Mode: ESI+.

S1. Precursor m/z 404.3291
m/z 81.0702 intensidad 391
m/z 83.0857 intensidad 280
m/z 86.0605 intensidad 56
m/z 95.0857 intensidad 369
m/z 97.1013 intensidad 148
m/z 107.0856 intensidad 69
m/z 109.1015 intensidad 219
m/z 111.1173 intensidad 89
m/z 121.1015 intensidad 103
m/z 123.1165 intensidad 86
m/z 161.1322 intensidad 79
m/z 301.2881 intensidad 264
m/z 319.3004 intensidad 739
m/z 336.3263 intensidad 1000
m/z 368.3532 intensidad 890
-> Ion formula probably C23H47ClNO2+. Elutes at 706 s.
Assigned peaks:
- 81.0702 C6H9+
- 83.0857 C6H11+
- 86.0605 C4H8NO+
- 95.0857 C7H11+
- 97.1013 C7H13+
- 107.0856 C8H11+
- 109.1015 C8H13+
- 111.1173 C8H15+
- 121.1015 C9H13+
- 123.1165 C9H15+
- 161.1322 C12H17+
- 336.3263 C22H42NO+
- 368.3532 C23H46NO2+

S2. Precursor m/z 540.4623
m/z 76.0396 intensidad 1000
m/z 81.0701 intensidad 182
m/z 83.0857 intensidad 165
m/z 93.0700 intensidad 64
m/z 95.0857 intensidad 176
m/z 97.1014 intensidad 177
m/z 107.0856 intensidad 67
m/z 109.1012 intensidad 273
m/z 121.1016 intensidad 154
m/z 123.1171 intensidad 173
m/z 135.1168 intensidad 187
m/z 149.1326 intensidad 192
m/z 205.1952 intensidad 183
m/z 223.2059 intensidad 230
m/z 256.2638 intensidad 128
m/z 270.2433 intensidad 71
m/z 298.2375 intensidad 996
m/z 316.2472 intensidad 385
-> Tentatively CC(C)CCCCCCCCCCCC(=O)OC(CCCCCCCCCC(C)C)CC(=O)NCC(=O)O or a related isomer (C32H61NO5, [M+H]+). Elutes at 696 s.
Chance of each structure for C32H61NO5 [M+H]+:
- CC(C)CCCCCCCCCCCC(=O)OC(CCCCCCCCCC(C)C)CC(=O)NCC(=O)O (36%)
- 2-(8-pentadecanoyloxypentadecanoylamino)acetic acid, CCCCCCCCCCCCCCC(=O)OC(CCCCCCC)CCCCCCC(=O)NCC(=O)O (6%)
- CC(C)CCCCCCCCCCC(=O)OC(CCCCCCCCCCC(C)C)CC(=O)NCC(=O)O (4%)
- not listed (54%)
Assigned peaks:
- 76.0396 C2H6NO2+
- 81.0701 C6H9+
- 83.0857 C6H11+
- 93.0700 C7H9+
- 95.0857 C7H11+
- 97.1014 C7H13+
- 107.0856 C8H11+
- 109.1012 C8H13+
- 121.1016 C9H13+
- 123.1171 C9H15+
- 135.1168 C10H15+
- 149.1326 C11H17+
- 205.1952 C15H25+
- 223.2059 C15H27O+
- 256.2638 C16H34NO+
- 270.2433 C16H32NO2+
- 298.2375 C17H32NO3+

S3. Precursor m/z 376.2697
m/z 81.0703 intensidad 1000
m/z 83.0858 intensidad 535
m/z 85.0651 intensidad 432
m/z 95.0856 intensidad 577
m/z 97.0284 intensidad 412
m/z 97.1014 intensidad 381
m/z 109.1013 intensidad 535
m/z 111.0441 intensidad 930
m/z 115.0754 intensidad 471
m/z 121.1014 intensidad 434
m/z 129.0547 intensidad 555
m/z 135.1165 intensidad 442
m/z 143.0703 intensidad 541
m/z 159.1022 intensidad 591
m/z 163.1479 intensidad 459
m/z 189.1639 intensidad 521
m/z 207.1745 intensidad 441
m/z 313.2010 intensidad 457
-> Ion formula probably C19H38NO6+. Elutes at 639 s.
Assigned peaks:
- 81.0703 C6H9+
- 83.0858 C6H11+
- 85.0651 C5H9O+
- 95.0856 C7H11+
- 97.0284 C5H5O2+
- 97.1014 C7H13+
- 109.1013 C8H13+
- 111.0441 C6H7O2+
- 115.0754 C6H11O2+
- 121.1014 C9H13+
- 129.0547 C6H9O3+
- 135.1165 C10H15+
- 143.0703 C7H11O3+
- 159.1022 C8H15O3+
- 163.1479 C12H19+
- 189.1639 C14H21+
- 313.2010 C17H29O5+

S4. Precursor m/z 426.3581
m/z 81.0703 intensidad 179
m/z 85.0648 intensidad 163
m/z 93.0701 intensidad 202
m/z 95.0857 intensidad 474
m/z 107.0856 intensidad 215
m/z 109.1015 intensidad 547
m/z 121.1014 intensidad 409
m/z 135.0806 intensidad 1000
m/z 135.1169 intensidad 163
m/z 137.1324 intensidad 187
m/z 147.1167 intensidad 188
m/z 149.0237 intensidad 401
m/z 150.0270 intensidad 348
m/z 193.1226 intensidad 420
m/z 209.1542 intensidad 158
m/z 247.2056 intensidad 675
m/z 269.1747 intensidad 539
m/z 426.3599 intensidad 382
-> Ion formula probably C25H48NO4+. Elutes at 661 s.
Assigned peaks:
- 81.0703 C6H9+
- 85.0648 C5H9O+
- 93.0701 C7H9+
- 95.0857 C7H11+
- 107.0856 C8H11+
- 109.1015 C8H13+
- 121.1014 C9H13+
- 135.0806 C9H11O+
- 135.1169 C10H15+
- 137.1324 C10H17+
- 147.1167 C11H15+
- 193.1226 C12H17O2+
- 209.1542 C13H21O2+
- 269.1747 C15H25O4+
- 426.3599 C25H48NO4+ precursor

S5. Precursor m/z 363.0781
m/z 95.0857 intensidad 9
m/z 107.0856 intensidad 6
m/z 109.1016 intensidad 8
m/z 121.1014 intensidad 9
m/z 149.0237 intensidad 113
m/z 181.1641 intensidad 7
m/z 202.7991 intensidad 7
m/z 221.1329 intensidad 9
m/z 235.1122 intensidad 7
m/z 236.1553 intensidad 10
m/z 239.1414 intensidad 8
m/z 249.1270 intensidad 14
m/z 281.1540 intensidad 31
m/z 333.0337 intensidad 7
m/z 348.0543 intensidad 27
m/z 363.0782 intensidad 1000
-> Fragments with one fitting formula: 121.1014 C9H13+, 109.1016 C8H13+, 107.0856 C8H11+, 95.0857 C7H11+. Ranked ion formulas (unconfirmed): C21H16O4P+ (53% of fragment height). Elutes at 689 s.

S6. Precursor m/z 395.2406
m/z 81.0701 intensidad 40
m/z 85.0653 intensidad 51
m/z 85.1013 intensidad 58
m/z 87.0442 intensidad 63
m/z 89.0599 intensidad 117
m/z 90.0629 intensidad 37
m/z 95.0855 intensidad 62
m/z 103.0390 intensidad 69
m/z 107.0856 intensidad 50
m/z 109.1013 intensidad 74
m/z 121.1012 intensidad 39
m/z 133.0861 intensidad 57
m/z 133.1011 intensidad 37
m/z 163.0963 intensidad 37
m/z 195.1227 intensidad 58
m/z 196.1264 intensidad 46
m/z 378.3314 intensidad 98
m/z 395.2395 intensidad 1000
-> Ion formula probably C20H36NaO6+. Another ion of the same compound would help confirm this. Elutes at 649 s.
Assigned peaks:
- 81.0701 C6H9+
- 85.0653 C5H9O+
- 85.1013 C6H13+
- 87.0442 C4H7O2+
- 89.0599 C4H9O2+
- 95.0855 C7H11+
- 103.0390 C4H7O3+
- 107.0856 C8H11+
- 109.1013 C8H13+
- 121.1012 C9H13+
- 133.0861 C6H13O3+
- 133.1011 C10H13+
- 163.0963 C7H15O4+
- 195.1227 C8H19O5+
- 395.2395 C20H36NaO6+ precursor

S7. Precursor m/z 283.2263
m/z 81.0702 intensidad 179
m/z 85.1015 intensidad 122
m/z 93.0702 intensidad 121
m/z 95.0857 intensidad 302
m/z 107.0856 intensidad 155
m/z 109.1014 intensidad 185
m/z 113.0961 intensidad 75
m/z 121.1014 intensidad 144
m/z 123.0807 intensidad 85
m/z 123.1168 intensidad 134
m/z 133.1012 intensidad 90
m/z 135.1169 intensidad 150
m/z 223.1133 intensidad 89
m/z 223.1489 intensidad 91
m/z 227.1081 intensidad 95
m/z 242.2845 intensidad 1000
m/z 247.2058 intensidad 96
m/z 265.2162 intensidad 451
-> Neutral losses: H2O to 265.2162. Fragments with one fitting formula: 135.1169 C10H15+, 123.1168 C9H15+, 123.0807 C8H11O+, 121.1014 C9H13+, 113.0961 C7H13O+, 109.1014 C8H13+, 107.0856 C8H11+, 95.0857 C7H11+, 93.0702 C7H9+, 85.1015 C6H13+, 81.0702 C6H9+. Elutes at 620 s.

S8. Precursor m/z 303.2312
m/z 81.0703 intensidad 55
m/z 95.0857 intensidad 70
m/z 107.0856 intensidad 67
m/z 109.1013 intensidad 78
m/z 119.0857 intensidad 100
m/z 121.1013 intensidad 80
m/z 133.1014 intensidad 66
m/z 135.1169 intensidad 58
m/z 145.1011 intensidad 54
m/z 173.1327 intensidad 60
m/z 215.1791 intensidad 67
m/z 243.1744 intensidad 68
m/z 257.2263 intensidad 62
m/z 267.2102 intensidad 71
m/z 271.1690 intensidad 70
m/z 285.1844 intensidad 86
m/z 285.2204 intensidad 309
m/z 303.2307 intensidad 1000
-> Composition C20H31O2+; not identified further. Elutes at 631 s.
Assigned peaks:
- 81.0703 C6H9+
- 95.0857 C7H11+
- 107.0856 C8H11+
- 109.1013 C8H13+
- 119.0857 C9H11+
- 121.1013 C9H13+
- 133.1014 C10H13+
- 135.1169 C10H15+
- 145.1011 C11H13+
- 173.1327 C13H17+
- 215.1791 C16H23+
- 243.1744 C17H23O+
- 257.2263 C19H29+
- 267.2102 C20H27+
- 303.2307 C20H31O2+ precursor

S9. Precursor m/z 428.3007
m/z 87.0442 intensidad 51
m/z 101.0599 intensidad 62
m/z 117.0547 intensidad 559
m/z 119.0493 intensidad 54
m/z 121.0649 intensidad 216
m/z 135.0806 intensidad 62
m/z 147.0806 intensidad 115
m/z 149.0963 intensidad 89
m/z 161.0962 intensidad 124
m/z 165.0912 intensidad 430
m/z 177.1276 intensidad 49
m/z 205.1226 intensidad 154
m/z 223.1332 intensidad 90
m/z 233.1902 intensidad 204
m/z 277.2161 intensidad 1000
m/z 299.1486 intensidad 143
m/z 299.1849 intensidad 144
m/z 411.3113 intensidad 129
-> C23H42NO6+; most likely C23H38O6 as [M+NH4]+. No structure assigned. Elutes at 647 s.
Assigned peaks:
- 87.0442 C4H7O2+
- 101.0599 C5H9O2+
- 117.0547 C5H9O3+
- 119.0493 C8H7O+
- 121.0649 C8H9O+
- 135.0806 C9H11O+
- 147.0806 C10H11O+
- 149.0963 C10H13O+
- 161.0962 C11H13O+
- 165.0912 C10H13O2+
- 177.1276 C12H17O+
- 205.1226 C13H17O2+
- 223.1332 C13H19O3+
- 233.1902 C16H25O+
- 277.2161 C18H29O2+
- 299.1486 C15H23O6+
- 299.1849 C16H27O5+

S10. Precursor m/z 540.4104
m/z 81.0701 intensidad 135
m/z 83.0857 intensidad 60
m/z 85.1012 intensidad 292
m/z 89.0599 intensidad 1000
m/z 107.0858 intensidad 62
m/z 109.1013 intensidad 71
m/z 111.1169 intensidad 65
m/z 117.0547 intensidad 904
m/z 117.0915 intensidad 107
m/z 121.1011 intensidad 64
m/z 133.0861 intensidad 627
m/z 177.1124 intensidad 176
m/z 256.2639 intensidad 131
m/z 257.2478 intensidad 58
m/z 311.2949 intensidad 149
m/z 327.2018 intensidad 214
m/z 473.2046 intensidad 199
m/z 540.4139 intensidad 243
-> Tentatively CCCCCCCCCCCCOCCOCCOCCOCCOCCOCCOCC(=O)OC or a related isomer (C27H54O9, [M+NH4]+). Class: Carboxylic acids and derivatives. Elutes at 666 s.
Chance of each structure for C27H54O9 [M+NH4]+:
- CCCCCCCCCCCCOCCOCCOCCOCCOCCOCCOCC(=O)OC (50%)
- not listed (50%)
Assigned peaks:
- 81.0701 C6H9+
- 83.0857 C6H11+
- 85.1012 C6H13+
- 89.0599 C4H9O2+
- 107.0858 C8H11+
- 109.1013 C8H13+
- 111.1169 C8H15+
- 117.0547 C5H9O3+
- 117.0915 C6H13O2+
- 121.1011 C9H13+
- 133.0861 C6H13O3+
- 177.1124 C8H17O4+
- 256.2639 C16H34NO+
- 257.2478 C16H33O2+
- 327.2018 C14H31O8+
- 540.4139 C27H58NO9+ precursor

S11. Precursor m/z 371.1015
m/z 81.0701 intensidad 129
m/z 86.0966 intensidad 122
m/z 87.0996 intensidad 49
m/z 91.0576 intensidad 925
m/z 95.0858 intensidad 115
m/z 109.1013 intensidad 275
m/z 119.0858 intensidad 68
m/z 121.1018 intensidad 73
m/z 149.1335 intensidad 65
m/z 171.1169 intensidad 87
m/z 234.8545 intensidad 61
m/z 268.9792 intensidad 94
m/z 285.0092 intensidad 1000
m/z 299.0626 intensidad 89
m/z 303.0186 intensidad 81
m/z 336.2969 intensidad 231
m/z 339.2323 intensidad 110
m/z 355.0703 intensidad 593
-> Fragments with one fitting formula: 121.1018 C9H13+, 119.0858 C9H11+, 109.1013 C8H13+, 95.0858 C7H11+, 86.0966 C5H12N+, 81.0701 C6H9+. Elutes at 672 s.

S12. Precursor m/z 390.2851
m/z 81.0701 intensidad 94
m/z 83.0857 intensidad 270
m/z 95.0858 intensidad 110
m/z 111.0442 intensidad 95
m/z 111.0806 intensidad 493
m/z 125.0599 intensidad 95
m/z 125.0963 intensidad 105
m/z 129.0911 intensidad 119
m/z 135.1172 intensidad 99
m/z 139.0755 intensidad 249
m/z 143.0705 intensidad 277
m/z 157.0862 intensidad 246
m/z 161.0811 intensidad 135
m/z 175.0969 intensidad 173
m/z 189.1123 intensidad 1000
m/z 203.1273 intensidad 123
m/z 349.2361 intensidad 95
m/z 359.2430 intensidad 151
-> C20H40NO6+; most likely C20H36O6 as [M+NH4]+. No structure assigned. Elutes at 645 s.
Assigned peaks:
- 81.0701 C6H9+
- 83.0857 C6H11+
- 95.0858 C7H11+
- 111.0442 C6H7O2+
- 111.0806 C7H11O+
- 125.0599 C7H9O2+
- 125.0963 C8H13O+
- 129.0911 C7H13O2+
- 135.1172 C10H15+
- 139.0755 C8H11O2+
- 143.0705 C7H11O3+
- 157.0862 C8H13O3+
- 161.0811 C7H13O4+
- 175.0969 C8H15O4+
- 189.1123 C9H17O4+
- 203.1273 C10H19O4+
- 359.2430 C19H35O6+

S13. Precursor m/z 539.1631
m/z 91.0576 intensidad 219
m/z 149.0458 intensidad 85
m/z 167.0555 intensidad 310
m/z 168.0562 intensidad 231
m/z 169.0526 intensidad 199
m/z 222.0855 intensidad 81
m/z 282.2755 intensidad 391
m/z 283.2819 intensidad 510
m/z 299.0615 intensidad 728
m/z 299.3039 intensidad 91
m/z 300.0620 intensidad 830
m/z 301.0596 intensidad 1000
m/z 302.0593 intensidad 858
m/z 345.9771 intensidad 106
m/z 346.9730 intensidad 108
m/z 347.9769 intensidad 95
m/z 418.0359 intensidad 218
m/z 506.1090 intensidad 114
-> Fragments with one fitting formula: 168.0562 C10H6N3+, 149.0458 C6H5N4O+. Elutes at 707 s.

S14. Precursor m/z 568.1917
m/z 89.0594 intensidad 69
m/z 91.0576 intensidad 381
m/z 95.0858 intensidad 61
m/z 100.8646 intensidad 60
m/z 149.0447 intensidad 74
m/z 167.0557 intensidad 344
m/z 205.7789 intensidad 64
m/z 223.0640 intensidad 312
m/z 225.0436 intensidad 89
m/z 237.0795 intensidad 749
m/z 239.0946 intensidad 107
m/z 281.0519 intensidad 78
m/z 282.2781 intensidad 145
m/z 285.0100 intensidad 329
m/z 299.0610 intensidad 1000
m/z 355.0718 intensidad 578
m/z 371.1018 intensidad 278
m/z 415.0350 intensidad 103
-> Likely siloxane background ion. Elutes at 706 s.

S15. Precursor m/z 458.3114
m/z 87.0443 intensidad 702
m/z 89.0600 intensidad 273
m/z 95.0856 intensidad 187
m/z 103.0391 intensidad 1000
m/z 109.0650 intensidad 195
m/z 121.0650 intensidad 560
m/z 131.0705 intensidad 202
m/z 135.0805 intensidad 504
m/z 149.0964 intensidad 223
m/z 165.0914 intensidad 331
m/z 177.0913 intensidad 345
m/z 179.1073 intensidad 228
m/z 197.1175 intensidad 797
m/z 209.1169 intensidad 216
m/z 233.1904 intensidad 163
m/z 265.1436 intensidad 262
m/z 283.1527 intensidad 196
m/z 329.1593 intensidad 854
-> C24H44NO7+; most likely C24H40O7 as [M+NH4]+. No structure assigned. Elutes at 624 s.
Chance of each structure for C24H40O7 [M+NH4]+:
- CC(C)(C)CC(C)(C)c1ccc(OCCOCCOCCOCCOCC(=O)O)cc1 (in silico) (12%)
- CCCCCC(C)(C)c1ccc(OCCOCCOCCOCCOCC(=O)O)cc1 (10%)
- not listed (78%)
Assigned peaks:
- 87.0443 C4H7O2+
- 95.0856 C7H11+
- 103.0391 C4H7O3+
- 109.0650 C7H9O+
- 121.0650 C8H9O+
- 131.0705 C6H11O3+
- 135.0805 C9H11O+
- 149.0964 C10H13O+
- 165.0914 C10H13O2+
- 177.0913 C11H13O2+
- 179.1073 C11H15O2+
- 197.1175 C11H17O3+
- 209.1169 C12H17O3+
- 233.1904 C16H25O+
- 329.1593 C16H25O7+

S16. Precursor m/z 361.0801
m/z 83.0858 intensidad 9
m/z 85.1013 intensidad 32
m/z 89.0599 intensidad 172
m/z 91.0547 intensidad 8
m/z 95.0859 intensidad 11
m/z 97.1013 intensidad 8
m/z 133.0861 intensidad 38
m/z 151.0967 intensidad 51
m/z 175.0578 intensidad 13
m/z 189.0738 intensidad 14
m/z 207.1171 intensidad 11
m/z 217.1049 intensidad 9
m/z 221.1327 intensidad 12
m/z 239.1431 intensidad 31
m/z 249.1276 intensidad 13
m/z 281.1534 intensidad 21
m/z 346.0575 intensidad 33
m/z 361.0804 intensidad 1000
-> Fragments with one fitting formula: 151.0967 C6H15O4+, 133.0861 C6H13O3+, 95.0859 C7H11+, 89.0599 C4H9O2+, 85.1013 C6H13+, 83.0858 C6H11+. Often a marker: 133.0861 (polyethylene glycol unit), 89.0599 (polyethylene glycol unit); isomers are possible. Elutes at 696 s.

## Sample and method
Source given for the study: environmental samples
Acquired on: Q-Exactive
Preparation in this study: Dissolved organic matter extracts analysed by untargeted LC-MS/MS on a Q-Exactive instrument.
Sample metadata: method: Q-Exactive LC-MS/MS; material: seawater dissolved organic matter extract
Title: DOM Scripps Pier - 02162016
Keywords: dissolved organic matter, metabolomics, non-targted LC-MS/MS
